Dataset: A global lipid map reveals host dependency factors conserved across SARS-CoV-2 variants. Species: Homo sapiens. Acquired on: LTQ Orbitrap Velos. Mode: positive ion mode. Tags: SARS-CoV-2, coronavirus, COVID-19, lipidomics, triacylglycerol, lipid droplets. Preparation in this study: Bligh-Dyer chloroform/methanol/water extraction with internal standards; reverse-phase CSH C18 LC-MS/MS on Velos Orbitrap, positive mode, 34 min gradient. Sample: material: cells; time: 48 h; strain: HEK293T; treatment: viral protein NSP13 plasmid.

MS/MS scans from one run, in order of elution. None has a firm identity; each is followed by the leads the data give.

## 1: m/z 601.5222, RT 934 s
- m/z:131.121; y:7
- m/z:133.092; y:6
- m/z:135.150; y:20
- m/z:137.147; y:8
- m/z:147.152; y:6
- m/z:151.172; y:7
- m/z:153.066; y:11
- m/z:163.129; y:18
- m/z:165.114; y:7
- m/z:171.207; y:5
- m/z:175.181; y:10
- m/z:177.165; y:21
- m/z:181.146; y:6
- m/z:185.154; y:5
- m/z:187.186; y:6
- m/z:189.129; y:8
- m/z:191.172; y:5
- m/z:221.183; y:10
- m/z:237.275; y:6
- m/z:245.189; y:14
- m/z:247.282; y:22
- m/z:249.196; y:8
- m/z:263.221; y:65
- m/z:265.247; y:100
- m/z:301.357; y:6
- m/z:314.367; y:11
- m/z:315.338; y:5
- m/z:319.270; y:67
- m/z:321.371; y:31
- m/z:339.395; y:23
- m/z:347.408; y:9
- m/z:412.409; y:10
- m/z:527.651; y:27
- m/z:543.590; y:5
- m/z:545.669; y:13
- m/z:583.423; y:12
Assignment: Tentative composition C39H69O4+. A better scan would help confirm this. Some main peaks are unassigned, so the spectrum may be mixed.

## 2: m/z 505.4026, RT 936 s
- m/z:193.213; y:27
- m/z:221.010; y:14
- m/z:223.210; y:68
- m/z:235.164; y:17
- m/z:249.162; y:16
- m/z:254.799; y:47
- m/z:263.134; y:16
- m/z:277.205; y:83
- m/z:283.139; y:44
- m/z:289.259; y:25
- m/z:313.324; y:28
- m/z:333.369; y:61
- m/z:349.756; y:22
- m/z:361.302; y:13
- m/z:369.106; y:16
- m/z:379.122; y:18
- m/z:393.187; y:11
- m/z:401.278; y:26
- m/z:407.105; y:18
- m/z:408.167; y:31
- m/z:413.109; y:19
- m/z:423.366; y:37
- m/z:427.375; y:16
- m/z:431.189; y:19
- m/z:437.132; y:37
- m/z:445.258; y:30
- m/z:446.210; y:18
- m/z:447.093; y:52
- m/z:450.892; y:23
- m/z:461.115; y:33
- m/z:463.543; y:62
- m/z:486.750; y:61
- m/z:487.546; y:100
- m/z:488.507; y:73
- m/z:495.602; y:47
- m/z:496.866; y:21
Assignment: Tentative composition C30H53N2O4+. A better scan would help confirm this. Some main peaks are unassigned, so the spectrum may be mixed.

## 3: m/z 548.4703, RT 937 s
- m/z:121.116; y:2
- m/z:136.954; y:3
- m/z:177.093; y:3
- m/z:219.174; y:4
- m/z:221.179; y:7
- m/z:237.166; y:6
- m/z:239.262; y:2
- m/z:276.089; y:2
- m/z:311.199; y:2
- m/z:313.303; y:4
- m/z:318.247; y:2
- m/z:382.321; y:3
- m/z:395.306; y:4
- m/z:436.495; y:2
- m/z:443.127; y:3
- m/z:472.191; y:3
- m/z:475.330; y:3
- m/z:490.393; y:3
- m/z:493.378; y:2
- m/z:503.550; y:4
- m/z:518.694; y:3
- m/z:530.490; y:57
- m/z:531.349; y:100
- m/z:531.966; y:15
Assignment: Tentative composition C34H62NO4+. A better scan would help confirm this. Some main peaks are unassigned, so the spectrum may be mixed.

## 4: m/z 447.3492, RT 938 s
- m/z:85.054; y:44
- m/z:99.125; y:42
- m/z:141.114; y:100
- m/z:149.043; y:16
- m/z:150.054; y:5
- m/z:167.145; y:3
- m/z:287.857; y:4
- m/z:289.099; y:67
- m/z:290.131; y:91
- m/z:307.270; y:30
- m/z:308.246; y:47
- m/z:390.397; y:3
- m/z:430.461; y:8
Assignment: Tentative composition C28H47O4+. A better scan would help confirm this. Some main peaks are unassigned, so the spectrum may be mixed.

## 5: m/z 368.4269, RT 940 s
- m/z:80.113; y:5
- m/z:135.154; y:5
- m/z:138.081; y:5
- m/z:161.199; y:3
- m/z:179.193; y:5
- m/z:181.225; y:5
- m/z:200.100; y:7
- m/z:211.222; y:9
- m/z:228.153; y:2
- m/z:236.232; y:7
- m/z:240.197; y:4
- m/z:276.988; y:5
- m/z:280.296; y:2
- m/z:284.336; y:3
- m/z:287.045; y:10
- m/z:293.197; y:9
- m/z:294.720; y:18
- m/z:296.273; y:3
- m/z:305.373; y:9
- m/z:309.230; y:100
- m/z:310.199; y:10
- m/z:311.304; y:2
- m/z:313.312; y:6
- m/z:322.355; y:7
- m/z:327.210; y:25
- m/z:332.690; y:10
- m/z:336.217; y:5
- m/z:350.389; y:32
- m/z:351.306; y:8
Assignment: Tentative composition C25H54N+. Some main peaks are unassigned, so the spectrum may be mixed.

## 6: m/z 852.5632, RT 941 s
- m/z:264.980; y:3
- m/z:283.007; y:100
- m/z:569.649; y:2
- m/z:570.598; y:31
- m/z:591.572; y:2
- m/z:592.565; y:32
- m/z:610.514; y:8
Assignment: Tentative composition C43H83NO13P+. A better scan would help confirm this.

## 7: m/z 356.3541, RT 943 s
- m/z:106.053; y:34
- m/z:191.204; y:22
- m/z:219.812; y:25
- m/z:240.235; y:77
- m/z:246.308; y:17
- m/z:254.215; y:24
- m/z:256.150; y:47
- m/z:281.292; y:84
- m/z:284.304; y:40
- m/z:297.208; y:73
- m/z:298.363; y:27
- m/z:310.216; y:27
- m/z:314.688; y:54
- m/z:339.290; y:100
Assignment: Tentative composition C22H46NO2+. Some main peaks are unassigned, so the spectrum may be mixed.

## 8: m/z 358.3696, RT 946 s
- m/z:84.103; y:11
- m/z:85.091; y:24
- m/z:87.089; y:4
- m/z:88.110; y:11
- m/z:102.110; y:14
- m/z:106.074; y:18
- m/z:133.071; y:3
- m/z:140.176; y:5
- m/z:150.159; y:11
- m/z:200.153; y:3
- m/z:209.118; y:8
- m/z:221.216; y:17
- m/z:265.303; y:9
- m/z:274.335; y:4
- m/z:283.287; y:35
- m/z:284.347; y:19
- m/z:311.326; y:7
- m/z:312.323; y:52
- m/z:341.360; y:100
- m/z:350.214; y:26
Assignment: Tentative composition C22H48NO2+.

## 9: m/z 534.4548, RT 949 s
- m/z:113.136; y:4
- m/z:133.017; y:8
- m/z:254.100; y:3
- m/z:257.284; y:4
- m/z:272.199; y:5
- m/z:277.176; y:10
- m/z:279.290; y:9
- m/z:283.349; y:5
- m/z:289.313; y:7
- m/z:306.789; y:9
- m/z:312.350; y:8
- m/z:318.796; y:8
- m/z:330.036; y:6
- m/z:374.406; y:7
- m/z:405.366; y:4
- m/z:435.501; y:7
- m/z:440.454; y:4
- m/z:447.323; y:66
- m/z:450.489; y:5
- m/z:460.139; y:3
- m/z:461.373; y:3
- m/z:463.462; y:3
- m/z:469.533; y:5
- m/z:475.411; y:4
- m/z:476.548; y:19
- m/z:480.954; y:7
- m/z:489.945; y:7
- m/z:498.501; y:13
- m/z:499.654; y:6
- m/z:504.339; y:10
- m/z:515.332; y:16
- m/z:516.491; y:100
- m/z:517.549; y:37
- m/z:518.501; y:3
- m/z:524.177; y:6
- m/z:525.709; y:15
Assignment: Tentative composition C33H60NO4+. A better scan would help confirm this. Some main peaks are unassigned, so the spectrum may be mixed.

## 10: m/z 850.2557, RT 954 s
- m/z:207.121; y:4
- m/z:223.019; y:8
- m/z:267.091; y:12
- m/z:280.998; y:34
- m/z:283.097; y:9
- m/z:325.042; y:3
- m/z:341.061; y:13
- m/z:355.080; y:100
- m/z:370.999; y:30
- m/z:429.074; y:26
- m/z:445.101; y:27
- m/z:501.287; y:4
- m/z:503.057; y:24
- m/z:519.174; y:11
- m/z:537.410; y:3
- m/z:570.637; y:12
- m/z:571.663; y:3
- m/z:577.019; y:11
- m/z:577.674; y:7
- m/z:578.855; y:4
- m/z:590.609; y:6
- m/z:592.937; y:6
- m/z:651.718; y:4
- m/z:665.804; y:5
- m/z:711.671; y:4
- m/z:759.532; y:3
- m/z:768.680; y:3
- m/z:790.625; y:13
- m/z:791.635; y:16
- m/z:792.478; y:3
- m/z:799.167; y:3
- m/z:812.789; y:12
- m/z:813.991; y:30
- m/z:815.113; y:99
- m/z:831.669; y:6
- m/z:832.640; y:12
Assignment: Likely siloxane background ion. A better scan would help confirm this.

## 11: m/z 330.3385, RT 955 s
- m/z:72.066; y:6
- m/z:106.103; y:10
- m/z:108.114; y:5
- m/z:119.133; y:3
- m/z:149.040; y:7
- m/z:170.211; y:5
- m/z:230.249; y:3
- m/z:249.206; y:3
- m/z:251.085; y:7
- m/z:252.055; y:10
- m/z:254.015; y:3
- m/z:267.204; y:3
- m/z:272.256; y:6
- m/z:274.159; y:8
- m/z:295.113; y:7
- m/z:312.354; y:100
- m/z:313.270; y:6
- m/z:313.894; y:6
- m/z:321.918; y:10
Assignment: Tentative composition C20H44NO2+. Some main peaks are unassigned, so the spectrum may be mixed.

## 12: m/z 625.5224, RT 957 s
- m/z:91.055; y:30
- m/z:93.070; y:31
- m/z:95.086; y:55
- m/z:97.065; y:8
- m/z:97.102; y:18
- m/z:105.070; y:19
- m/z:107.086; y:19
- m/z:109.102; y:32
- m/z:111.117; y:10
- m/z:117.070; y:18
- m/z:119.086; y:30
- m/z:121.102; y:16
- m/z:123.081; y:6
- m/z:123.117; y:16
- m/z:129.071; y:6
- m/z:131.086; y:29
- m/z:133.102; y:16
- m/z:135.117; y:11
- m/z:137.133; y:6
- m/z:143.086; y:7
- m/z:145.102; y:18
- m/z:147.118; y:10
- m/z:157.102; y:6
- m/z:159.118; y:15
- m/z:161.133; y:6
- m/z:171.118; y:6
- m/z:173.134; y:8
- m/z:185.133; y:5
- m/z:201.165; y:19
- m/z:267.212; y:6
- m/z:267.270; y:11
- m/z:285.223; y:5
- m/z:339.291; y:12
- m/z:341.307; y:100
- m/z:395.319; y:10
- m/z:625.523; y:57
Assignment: Tentative composition C41H69O4+.
Peaks:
m/z 625.523 C41H69O4+ precursor
m/z 395.319 C24H43O4+
m/z 341.307 C21H41O3+
m/z 339.291 C21H39O3+
m/z 285.223 C20H29O+
m/z 267.270 C18H35O+
m/z 267.212 C20H27+
m/z 201.165 C15H21+
m/z 185.133 C14H17+
m/z 173.134 C13H17+
m/z 171.118 C13H15+
m/z 161.133 C12H17+
m/z 159.118 C12H15+
m/z 157.102 C12H13+
m/z 147.118 C11H15+
m/z 145.102 C11H13+
m/z 143.086 C11H11+
m/z 137.133 C10H17+
m/z 135.117 C10H15+
m/z 133.102 C10H13+
m/z 131.086 C10H11+
m/z 129.071 C10H9+
m/z 123.117 C9H15+
m/z 123.081 C8H11O+
m/z 121.102 C9H13+
m/z 119.086 C9H11+
m/z 117.070 C9H9+
m/z 111.117 C8H15+
m/z 109.102 C8H13+
m/z 107.086 C8H11+
m/z 105.070 C8H9+
m/z 97.102 C7H13+
m/z 97.065 C6H9O+
m/z 95.086 C7H11+
m/z 93.070 C7H9+
m/z 91.055 C7H7+

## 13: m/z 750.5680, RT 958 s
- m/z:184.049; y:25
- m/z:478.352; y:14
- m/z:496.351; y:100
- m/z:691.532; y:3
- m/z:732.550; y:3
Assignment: Tentative composition C40H81NO9P+. A better scan would help confirm this.

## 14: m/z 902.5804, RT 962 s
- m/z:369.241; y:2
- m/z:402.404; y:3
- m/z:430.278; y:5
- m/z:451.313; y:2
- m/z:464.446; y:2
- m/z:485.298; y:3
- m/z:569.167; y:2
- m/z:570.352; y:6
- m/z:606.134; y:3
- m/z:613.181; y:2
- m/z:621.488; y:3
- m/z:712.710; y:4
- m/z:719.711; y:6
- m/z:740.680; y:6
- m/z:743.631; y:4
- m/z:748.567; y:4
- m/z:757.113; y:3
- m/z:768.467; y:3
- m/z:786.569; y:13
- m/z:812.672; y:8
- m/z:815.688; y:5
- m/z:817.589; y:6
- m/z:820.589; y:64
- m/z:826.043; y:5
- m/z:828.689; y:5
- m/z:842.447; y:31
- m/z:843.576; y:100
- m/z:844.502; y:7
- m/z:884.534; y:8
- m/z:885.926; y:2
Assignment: Tentative composition C47H85NO13P+. A better scan would help confirm this.

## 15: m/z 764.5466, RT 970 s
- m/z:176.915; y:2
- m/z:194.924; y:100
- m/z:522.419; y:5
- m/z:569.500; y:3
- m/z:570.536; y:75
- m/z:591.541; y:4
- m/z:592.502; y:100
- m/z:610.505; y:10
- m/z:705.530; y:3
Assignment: Tentative composition C40H79NO10P+. A better scan would help confirm this.

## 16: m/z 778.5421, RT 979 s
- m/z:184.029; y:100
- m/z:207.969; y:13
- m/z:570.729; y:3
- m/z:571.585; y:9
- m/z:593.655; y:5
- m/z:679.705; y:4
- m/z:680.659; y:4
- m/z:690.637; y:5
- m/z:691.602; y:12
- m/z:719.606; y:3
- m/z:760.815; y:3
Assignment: Tentative composition C44H77NO8P+. Likely class: Glycerophospholipids.
Peaks:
m/z 571.585 C40H75O+
m/z 184.029 C8H9O3P+•
